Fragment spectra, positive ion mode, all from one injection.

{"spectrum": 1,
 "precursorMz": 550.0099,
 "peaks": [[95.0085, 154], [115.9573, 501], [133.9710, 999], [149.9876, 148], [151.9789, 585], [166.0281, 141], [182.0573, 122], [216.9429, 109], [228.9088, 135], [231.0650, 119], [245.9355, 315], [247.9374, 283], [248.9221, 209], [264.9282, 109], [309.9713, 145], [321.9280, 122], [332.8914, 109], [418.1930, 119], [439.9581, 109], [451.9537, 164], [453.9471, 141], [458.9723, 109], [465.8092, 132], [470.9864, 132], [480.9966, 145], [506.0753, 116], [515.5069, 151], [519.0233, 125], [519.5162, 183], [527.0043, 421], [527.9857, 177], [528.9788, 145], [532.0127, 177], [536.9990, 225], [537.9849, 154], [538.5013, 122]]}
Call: Likely inorganic or metal-containing ion. This scan alone may not settle the call. Estimated probability 0.78. Elutes at 12.5 min.

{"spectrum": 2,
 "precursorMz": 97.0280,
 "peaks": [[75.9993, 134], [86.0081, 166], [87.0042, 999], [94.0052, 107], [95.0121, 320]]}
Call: Best ion formula, uncertain: C5H5O2+. This scan alone may not settle the call. Elutes at 12.5 min.

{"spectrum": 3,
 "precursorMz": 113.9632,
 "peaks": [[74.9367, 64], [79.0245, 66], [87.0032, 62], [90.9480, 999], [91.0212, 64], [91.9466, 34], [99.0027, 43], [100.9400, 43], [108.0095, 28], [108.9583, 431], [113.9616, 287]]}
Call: Likely inorganic or metal-containing ion. Estimated probability 0.80. Elutes at 12.5 min.

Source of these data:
Mass spectrometer: maXis 4G
Run type: blank
Data set: AMG Bloom Attack
Repository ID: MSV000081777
